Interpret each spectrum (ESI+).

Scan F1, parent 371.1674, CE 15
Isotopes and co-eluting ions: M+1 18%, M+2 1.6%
330.032	10
301.041	13
295.017	9
275.986	13
267.877	9
244.083	10
243.843	9
233.126	10
210.949	14
199.025	17	C8H7O6+
196.143	10
196.135	11
195.136	100	C10H20NaO2+
178.911	10
171.124	11
169.867	8
121.985	11
120.093	10
Ion formula probably C16H28NaO8+. Confidence 0.58. tR 329 s.

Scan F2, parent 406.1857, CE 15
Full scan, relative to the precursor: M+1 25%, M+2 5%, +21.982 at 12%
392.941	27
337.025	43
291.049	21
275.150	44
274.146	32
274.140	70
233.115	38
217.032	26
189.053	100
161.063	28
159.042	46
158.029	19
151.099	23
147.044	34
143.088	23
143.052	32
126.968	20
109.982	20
Ion formula probably C21H28NO7+. Much of the strong signal is not assigned to this ion. tR 329 s.

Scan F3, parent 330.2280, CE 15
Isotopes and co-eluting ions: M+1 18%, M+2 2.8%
330.227	50	C17H32NO5+ precursor
327.943	15
297.824	7
287.118	7
285.036	10
269.129	8
242.077	7
241.034	8
236.020	10
234.150	7	C14H20NO2+
233.092	7
211.870	8
185.892	8
149.029	7
146.099	9
144.103	11	C7H14NO2+
144.100	14
109.102	100	C8H13+
Ion formula probably C17H32NO5+. Confidence 0.58. tR 331 s.

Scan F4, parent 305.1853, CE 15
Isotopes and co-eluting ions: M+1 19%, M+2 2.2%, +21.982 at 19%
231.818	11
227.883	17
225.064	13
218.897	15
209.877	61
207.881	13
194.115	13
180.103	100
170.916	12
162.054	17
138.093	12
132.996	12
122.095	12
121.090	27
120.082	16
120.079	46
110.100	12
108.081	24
Fragments with one fitting formula: 108.081 C7H10N+. No formula scored well. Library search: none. tR 334 s.

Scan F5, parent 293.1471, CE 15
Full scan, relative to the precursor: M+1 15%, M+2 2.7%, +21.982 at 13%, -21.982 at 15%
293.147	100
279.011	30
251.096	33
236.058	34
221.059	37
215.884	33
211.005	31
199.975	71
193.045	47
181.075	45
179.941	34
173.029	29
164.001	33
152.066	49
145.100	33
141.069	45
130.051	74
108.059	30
Composition C13H22N2NaO4+; not identified further. This scan alone may not settle the call. Much of the strong signal is not assigned to this ion. tR 336 s.

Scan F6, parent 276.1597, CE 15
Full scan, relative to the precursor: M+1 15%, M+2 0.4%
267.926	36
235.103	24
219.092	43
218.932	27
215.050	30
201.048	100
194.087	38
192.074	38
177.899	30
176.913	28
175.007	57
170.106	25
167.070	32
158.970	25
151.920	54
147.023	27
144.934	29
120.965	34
Composition C16H22NO3+; not identified further. This scan alone may not settle the call. Much of the strong signal is not assigned to this ion. tR 337 s.

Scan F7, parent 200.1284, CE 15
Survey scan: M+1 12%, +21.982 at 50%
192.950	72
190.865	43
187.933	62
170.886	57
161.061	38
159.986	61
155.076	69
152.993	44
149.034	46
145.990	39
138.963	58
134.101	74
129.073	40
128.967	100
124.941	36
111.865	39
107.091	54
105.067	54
Ion formula probably C10H18NO3+. Much of the strong signal is not assigned to this ion. tR 339 s.

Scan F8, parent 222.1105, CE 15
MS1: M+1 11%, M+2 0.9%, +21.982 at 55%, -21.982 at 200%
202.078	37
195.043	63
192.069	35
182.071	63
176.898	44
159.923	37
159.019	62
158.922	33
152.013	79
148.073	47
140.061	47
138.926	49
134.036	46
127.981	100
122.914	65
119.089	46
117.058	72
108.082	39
Ion formula probably C10H17NNaO3+. Another ion of the same compound would help confirm this. Much of the strong signal is not assigned to this ion. tR 340 s.

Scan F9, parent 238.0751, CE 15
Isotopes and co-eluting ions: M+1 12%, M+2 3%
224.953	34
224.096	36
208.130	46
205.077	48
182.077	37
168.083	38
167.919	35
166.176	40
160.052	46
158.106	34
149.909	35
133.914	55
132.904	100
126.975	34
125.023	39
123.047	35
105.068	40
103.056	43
No formula scored well. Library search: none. tR 340 s.

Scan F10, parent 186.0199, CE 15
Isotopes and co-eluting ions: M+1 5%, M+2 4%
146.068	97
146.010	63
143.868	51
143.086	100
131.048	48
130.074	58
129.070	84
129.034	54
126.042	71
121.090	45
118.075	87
Ion formula probably C10H4NO3+. Possibly formed in the source. Much of the strong signal is not assigned to this ion. tR 345 s.

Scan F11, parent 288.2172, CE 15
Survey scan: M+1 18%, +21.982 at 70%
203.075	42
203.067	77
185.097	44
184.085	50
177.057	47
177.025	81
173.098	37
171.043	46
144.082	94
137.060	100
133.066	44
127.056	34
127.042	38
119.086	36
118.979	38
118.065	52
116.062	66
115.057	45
Ion formula probably C15H30NO4+. This scan alone may not settle the call. Much of the strong signal is not assigned to this ion. tR 345 s.

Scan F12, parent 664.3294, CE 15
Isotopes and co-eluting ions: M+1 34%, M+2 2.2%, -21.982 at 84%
658.273	12
645.436	14
628.601	22
603.173	16
598.769	15
490.300	16
488.297	100	C26H43NNaO6+
487.305	11
487.284	50
469.275	16
461.754	12
458.143	11
433.868	12
427.333	19
398.119	15
280.717	15
230.859	11
138.094	19
Ion formula probably C32H51NNaO12+. This scan alone may not settle the call. Confidence 0.78. tR 349 s.
Chance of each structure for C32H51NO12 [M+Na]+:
  CC(CCC(=O)NCC(=O)O)C1CCC2C3C(O)CC4CC(OC5OC(C(=O)O)C(O)C(O)C5O)CCC4(C)C3CC(O)C12C 22%
  other 78%

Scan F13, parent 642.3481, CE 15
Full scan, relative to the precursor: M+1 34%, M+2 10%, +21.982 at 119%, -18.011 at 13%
604.172	76
575.867	79
472.487	63
470.156	78
470.109	63
468.178	64
447.172	63
430.294	66	C26H40NO4+
429.130	100
413.282	72	C30H37O+
411.274	69	C23H39O6+
356.089	81
338.261	73
338.126	70	C16H20NO7+
319.244	78	C24H31+
210.076	69	C10H12NO4+
197.134	61	C15H17+
164.070	86	C9H10NO2+
[M+H]+ of C32H51NO12; a weak lead is CC(CCC(=O)NCC(=O)O)C1CCC2C3C(O)CC4CC(OC5OC(C(=O)O)C(O)C(O)C5O)CCC4(C)C3CC(O)C12C or something close to it. This scan alone may not settle the call. Confidence 0.52. tR 350 s.
Chance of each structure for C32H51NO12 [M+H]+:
  CC(CCC(=O)NCC(=O)O)C1CCC2C3C(O)CC4CC(OC5OC(C(=O)O)C(O)C(O)C5O)CCC4(C)C3CC(O)C12C 37%
  CC(CCC(=O)NCC(=O)O)C1CCC2C3C(O)CC4CC(O)CCC4(C)C3CC(OC3OC(C(=O)O)C(O)C(O)C3O)C12C (in silico) 4%
  CC(CCC(=O)NCC(=O)O)C1CCC2C3CCC4CC(OC5OC(C(=O)O)C(O)C(O)C5O)CC(O)C4(C)C3CC(O)C12C 4%
  other 55%

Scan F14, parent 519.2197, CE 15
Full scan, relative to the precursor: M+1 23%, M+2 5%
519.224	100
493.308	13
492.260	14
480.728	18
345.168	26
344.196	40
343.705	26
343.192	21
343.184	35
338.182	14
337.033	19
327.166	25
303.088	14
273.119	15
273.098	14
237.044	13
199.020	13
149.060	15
Composition C25H36NaO10+; not identified further. This scan alone may not settle the call. tR 353 s.

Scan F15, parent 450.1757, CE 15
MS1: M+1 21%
412.065	16
412.056	25
313.021	17
299.945	17
297.994	18
277.178	28	C17H25O3+
275.163	20	C17H23O3+
275.146	17
275.125	65
274.144	100	C16H20NO3+
260.986	15
203.071	95	C12H11O3+
203.066	35
189.057	36
180.104	19	C10H14NO2+
176.965	37	C4HO8+
137.061	16	C8H9O2+
123.999	15
Composition C22H28NO9+; not identified further. This scan alone may not settle the call. Confidence 0.90. tR 354 s.

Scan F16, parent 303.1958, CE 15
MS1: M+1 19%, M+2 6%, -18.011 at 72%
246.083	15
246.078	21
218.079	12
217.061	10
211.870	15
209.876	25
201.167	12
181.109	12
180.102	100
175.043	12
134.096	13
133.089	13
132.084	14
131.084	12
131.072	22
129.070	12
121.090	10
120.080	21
Fragments with one fitting formula: 129.070 C10H9+. No formula scored well. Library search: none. tR 355 s.

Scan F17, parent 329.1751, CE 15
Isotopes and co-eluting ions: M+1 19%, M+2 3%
329.176	100	C20H25O4+ precursor
293.153	11	C20H21O2+
275.142	15	C20H19O+
251.142	9	C18H19O+
251.106	18	C17H15O2+
249.130	8
237.128	9	C17H17O+
237.089	9
234.104	10
233.097	13	C17H13O+
169.101	9	C13H13+
161.059	16	C10H9O2+
157.067	9
155.086	10	C12H11+
147.046	12
137.060	20	C8H9O2+
131.085	17	C10H11+
105.071	10	C8H9+
Ion formula probably C20H25O4+. Confidence 0.84. tR 357 s.

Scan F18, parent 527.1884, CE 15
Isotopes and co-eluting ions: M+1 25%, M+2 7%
527.188	100	C26H32NaO10+ precursor
509.081	4
471.196	5	C24H32NaO8+
467.177	4
461.200	4
393.280	4
354.136	5
352.157	13
351.156	47	C20H24NaO4+
349.281	6
338.098	5
318.135	5
219.009	3
204.101	4
199.020	3	C6H8NaO6+
181.109	4	C7H17O5+
180.102	15
108.079	3
Ion formula probably C26H32NaO10+. This scan alone may not settle the call. Confidence 0.76. tR 357 s.

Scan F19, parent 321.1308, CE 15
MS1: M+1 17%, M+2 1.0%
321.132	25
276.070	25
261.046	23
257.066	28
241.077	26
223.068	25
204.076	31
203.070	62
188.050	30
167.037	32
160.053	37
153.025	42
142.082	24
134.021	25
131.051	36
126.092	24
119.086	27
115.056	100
Fragments with one fitting formula: 119.086 C9H11+. No formula scored well. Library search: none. tR 358 s.

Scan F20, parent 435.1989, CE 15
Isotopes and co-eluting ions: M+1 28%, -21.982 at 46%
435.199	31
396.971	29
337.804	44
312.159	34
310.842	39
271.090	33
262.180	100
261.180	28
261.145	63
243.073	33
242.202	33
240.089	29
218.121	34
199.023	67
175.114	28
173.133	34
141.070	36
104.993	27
Fragments with one fitting formula: 173.133 C13H17+, 141.070 C11H9+. No formula scored well. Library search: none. tR 360 s.

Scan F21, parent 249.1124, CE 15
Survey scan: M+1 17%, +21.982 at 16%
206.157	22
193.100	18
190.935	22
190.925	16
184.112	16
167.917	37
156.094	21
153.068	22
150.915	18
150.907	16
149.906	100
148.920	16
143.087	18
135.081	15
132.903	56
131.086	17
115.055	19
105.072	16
Ion formula probably C14H17O4+. This scan alone may not settle the call. Much of the strong signal is not assigned to this ion. tR 363 s.

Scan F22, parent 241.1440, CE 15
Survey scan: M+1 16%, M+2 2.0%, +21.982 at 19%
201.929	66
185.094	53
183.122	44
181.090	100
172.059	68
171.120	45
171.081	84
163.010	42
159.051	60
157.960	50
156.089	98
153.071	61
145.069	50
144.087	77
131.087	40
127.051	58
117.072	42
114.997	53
No formula scored well. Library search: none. tR 366 s.

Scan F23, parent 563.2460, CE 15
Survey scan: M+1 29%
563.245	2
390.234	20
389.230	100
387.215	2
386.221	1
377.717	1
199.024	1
Ion formula probably C27H40NaO11+. Confidence 0.68. tR 367 s.
Chance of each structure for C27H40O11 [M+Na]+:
  Tetrahydroaldosterone-3-glucuronide, CC12CCC(OC3OC(C(=O)O)C(O)C(O)C3O)CC1CCC1C2C2CC3(C(O)O2)C(C(=O)CO)CCC13 4%
  CC12CCC(O)CC1CCC1C2C(=O)CC2(C)C1CCC2(O)C(=O)COC1OC(C(=O)O)C(O)C(O)C1O 3%
  CC12CCC(OC3OC(C(=O)O)C(O)C(O)C3O)CC1CCC1C2C(=O)CC2(C)C1CCC2(O)C(=O)CO 3%
  other 90%

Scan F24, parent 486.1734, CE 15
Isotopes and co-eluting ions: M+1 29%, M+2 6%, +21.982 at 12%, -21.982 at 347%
467.170	1
405.106	2
313.153	2
312.148	5
312.095	2
311.222	2
311.169	3
311.145	21
310.142	100	C17H21NNaO3+
282.075	2
268.990	1
251.099	4
247.104	1
226.111	2
201.105	2
197.052	2
173.064	1
141.018	3
Likely formula C23H29NO9 ([M+Na]+, ion C23H29NNaO9+). Another ion of the same compound would help confirm this. Confidence 0.75. tR 369 s.

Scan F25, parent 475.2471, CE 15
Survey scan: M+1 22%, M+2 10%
475.248	11	C22H39N2O7S+ precursor
389.087	9
315.113	10
307.026	10
303.159	18
303.151	28
301.141	12
300.141	8
300.091	14	C13H18NO5S+
297.138	20	C12H25O6S+
296.122	10
233.092	9	C12H13N2O3+
175.039	100	C10H7O3+
164.038	12	C5H10NO3S+
162.108	8
160.112	9	C11H14N+
159.047	9	C7H11O2S+
148.192	8
Likely formula C22H38N2O7S ([M+H]+, ion C22H39N2O7S+). This scan alone may not settle the call. Confidence 0.75. tR 370 s.
Chance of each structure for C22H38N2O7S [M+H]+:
  CCCCCC=CC(CC(=O)OC(CC(=O)[O-])C[N+](C)(C)C)SCC(NC(C)=O)C(=O)O (in silico) 12%
  other 88%

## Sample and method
Acquired on: Waters SYNAPT G2-S
